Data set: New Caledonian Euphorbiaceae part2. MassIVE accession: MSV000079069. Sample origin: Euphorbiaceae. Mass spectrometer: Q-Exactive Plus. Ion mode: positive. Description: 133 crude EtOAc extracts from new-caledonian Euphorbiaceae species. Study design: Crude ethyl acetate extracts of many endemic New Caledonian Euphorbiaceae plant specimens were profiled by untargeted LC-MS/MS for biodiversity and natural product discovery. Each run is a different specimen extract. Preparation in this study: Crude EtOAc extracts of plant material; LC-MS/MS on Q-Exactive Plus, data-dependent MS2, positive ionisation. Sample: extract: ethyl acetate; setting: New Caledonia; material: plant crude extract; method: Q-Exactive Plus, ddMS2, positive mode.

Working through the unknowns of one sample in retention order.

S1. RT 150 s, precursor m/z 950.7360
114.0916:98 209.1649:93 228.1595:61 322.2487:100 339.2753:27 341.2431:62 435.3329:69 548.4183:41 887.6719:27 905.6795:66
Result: By mass alone: 114.0916 C6H12NO+.

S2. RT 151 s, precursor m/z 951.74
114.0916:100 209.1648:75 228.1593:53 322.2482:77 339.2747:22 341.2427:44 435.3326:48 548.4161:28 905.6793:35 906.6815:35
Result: By mass alone: 114.0916 C6H12NO+.

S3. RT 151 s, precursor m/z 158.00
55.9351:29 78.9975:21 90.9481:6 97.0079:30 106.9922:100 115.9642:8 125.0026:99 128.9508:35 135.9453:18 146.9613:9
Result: Likely inorganic or metal-containing ion. Confidence 0.80.

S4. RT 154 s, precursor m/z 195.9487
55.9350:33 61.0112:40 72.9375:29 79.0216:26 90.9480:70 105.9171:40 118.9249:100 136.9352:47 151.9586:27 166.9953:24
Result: Likely inorganic or metal-containing ion. Confidence 0.80.

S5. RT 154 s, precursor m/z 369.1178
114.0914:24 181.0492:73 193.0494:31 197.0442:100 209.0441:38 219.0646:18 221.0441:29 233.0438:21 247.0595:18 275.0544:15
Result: By mass alone: 114.0914 C6H12NO+.

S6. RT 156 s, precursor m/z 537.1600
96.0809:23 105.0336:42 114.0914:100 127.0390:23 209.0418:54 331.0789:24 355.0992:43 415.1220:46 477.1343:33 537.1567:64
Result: By mass alone: 127.0390 C6H7O3+, 114.0914 C6H12NO+, 96.0809 C6H10N+.

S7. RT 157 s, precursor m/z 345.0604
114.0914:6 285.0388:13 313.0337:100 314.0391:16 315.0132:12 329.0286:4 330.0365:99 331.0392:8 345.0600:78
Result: By mass alone: 114.0914 C6H12NO+.

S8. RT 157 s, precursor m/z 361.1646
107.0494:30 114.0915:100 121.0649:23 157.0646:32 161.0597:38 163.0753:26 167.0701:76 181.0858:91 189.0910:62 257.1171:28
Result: The ion at 181.0858 would be the monomer if this is a proton-bound dimer. By mass alone: 157.0646 C11H9O+, 121.0649 C8H9O+, 114.0915 C6H12NO+, 107.0494 C7H7O+.

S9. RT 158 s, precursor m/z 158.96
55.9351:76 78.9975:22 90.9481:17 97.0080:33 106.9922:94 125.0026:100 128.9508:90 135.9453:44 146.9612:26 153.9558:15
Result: Likely inorganic or metal-containing ion. Confidence 0.80.

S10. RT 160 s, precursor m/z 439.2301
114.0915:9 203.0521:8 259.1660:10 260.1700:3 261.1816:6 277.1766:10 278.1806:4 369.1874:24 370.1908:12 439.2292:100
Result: By mass alone: 114.0915 C6H12NO+.

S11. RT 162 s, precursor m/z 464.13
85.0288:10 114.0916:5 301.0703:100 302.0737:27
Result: By mass alone: 114.0916 C6H12NO+, 85.0288 C4H5O2+.

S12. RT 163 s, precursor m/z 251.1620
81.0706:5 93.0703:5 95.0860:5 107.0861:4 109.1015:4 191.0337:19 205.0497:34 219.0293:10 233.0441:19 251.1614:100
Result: By mass alone: 109.1015 C8H13+, 95.0860 C7H11+.

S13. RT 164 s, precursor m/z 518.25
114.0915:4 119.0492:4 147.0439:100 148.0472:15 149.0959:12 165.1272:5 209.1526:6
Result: By mass alone: 165.1272 C11H17O+, 149.0959 C10H13O+.

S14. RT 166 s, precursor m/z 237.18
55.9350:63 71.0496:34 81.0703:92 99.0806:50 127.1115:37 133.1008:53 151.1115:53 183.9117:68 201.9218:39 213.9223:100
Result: Unassigned.

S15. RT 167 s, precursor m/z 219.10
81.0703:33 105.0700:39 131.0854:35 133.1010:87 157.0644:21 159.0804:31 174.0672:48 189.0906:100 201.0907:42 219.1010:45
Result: By mass alone: 133.1010 C10H13+, 131.0854 C10H11+, 105.0700 C8H9+, 81.0703 C6H9+.

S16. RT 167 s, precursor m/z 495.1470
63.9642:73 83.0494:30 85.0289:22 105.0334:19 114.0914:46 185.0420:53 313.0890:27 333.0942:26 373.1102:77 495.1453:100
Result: By mass alone: 114.0914 C6H12NO+, 85.0289 C4H5O2+, 83.0494 C5H7O+.

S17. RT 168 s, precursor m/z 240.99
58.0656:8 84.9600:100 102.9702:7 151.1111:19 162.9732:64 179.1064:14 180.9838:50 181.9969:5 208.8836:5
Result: Likely inorganic or metal-containing ion. Confidence 0.80.

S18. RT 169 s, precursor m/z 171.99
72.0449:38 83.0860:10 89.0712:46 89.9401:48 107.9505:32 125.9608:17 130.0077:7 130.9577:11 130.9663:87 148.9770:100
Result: Likely inorganic or metal-containing ion. Confidence 0.80.

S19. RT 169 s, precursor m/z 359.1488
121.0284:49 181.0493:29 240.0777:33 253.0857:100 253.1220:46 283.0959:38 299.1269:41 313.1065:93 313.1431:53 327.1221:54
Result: Not annotated.

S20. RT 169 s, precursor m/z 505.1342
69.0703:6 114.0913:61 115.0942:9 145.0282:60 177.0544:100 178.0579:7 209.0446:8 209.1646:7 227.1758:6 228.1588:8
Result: By mass alone: 114.0913 C6H12NO+, 69.0703 C5H9+.

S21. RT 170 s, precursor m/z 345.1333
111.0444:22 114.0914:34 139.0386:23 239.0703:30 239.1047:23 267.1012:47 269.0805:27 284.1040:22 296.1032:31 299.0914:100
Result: By mass alone: 114.0914 C6H12NO+, 111.0444 C6H7O2+.

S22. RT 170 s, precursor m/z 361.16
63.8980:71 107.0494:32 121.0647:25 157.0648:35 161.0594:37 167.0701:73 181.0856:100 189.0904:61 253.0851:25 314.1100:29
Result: The ion at 181.0856 would be the monomer if this is a proton-bound dimer. By mass alone: 121.0647 C8H9O+, 107.0494 C7H7O+.

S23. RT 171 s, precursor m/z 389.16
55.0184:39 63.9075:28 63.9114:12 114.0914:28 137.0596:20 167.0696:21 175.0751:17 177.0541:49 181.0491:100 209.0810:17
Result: By mass alone: 114.0914 C6H12NO+, 55.0184 C3H3O+.

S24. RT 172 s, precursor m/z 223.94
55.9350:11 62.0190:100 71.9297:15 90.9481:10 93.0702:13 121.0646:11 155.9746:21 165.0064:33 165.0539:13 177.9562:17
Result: Unknown.

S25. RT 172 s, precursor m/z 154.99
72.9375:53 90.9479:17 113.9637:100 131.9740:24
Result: Likely inorganic or metal-containing ion. Confidence 0.80.

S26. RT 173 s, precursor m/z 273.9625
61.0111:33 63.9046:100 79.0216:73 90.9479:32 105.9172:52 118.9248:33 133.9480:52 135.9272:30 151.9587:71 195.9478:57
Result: Likely inorganic or metal-containing ion. Confidence 0.80.

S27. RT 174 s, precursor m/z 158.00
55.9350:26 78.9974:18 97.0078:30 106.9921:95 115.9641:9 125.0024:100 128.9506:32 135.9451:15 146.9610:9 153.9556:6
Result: Likely inorganic or metal-containing ion. Confidence 0.80.

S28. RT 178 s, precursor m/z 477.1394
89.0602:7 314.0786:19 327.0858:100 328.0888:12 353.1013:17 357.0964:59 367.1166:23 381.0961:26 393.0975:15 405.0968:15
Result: By mass alone: 89.0602 C4H9O2+.

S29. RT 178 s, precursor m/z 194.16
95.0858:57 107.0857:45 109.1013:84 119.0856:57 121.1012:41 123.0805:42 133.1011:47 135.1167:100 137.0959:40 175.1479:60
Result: No confident match or formula.

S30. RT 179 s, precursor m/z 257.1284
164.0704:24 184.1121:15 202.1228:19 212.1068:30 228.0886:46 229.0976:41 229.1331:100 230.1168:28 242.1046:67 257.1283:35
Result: Unassigned.
